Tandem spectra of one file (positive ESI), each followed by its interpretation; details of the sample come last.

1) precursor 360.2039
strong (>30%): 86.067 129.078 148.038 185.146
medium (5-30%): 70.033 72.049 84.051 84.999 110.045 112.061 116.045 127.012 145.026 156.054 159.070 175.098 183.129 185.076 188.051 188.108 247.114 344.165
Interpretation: No confident match or formula. Elutes at 47 s.

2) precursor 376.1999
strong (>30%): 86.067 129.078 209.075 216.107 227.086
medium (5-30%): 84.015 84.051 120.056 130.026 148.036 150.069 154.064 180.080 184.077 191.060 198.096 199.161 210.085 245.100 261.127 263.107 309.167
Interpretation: Fragments with one fitting formula: 120.056 C6H6N3+. Elutes at 79 s.

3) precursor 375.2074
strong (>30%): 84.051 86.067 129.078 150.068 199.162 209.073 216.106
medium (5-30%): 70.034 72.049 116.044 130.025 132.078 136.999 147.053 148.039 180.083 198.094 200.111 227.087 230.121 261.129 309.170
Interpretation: No confident match or formula. Elutes at 81 s.

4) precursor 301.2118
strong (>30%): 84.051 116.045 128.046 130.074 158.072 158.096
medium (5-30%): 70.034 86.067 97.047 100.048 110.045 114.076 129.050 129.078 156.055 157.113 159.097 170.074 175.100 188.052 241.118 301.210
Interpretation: Fragments with one fitting formula: 156.055 C9H6N3+. Elutes at 127 s.

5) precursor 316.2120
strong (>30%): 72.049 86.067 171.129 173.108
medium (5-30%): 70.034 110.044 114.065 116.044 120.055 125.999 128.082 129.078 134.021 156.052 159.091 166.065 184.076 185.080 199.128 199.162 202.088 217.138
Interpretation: Fragments with one fitting formula: 159.091 C10H11N2+, 120.055 C6H6N3+. Possible markers: 159.091 (tryptophan immonium). Elutes at 127 s.

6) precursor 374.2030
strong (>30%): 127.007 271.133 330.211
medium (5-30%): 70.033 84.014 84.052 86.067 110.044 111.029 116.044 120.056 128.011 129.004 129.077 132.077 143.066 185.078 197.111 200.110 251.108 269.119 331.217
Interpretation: Neutral losses: CO2 to 330.211. Fragments with one fitting formula: 120.056 C6H6N3+. Elutes at 135 s.

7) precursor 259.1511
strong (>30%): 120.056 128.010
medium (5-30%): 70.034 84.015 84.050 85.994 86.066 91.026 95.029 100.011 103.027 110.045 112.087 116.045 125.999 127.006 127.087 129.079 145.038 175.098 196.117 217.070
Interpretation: Fragments with one fitting formula: 112.087 C5H10N3+. Elutes at 151 s.

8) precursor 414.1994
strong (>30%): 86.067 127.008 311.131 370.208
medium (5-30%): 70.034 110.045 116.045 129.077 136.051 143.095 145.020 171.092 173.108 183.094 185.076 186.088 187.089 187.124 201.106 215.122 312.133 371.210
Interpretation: Neutral losses: CO2 to 370.208. Fragments with one fitting formula: 173.108 C11H13N2+. Elutes at 153 s.

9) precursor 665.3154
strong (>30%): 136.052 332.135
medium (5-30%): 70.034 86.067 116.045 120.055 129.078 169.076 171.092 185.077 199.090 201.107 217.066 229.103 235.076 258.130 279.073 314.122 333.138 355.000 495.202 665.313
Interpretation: Fragments with one fitting formula: 171.092 C11H11N2+, 120.055 C6H6N3+. Elutes at 154 s.

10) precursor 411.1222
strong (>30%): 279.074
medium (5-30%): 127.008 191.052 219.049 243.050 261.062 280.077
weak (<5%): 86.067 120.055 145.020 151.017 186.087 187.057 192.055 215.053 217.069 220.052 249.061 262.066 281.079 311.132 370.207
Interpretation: Formula candidates: C18H23N2O7S+ 0.30. Elutes at 155 s.

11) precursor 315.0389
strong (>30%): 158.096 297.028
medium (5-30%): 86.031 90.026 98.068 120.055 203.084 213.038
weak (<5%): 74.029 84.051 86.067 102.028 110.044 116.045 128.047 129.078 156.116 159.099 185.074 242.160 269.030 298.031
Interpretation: Neutral losses: H2O to 297.028. Fragments with one fitting formula: 120.055 C6H6N3+. Formula candidates: C12H12ClN2O6+ 0.28. Elutes at 175 s.

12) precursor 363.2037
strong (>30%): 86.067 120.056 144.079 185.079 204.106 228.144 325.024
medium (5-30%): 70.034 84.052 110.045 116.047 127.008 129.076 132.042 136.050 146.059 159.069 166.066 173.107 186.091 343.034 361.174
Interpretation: Fragments with one fitting formula: 173.107 C11H13N2+, 166.066 C12H8N+. Elutes at 178 s.

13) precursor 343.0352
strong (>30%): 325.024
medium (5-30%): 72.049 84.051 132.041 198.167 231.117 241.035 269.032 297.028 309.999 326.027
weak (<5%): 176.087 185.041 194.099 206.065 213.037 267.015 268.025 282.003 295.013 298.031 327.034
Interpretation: Neutral losses: H2O to 325.024, CH2O2 to 297.028. Formula candidates: C17H9F2N2O2S+ 0.71; C11H11N4O7S+ 0.29. The first would be C17H8F2N2O2S as [M+H]+. Under C17H9F2N2O2S+: peaks explained: 325.024 C17H7F2N2OS+, 297.028 C16H7F2N2S+, 213.037 C13H9OS+. Elutes at 181 s.

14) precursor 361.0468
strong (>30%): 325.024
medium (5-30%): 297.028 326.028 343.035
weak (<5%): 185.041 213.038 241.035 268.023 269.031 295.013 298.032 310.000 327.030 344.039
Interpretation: Neutral losses: H2O to 343.035, 2 H2O to 325.024. Elutes at 182 s.

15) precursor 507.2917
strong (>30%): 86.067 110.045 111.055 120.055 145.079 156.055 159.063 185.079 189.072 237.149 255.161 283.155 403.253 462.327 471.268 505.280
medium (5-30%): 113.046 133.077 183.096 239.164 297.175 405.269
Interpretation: Neutral losses: 2 H2O to 471.268. Fragments with one fitting formula: 156.055 C9H6N3+, 120.055 C6H6N3+, 111.055 C5H7N2O+. Elutes at 194 s.

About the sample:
Organism or sample type: Cortinarius croceus
MS platform: impact HD
Material: mushroom fruiting body tissue
Extract: methanol
Setting: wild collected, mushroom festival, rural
Study: Mount Pisgah Mushrooms 2019 Samples
MassIVE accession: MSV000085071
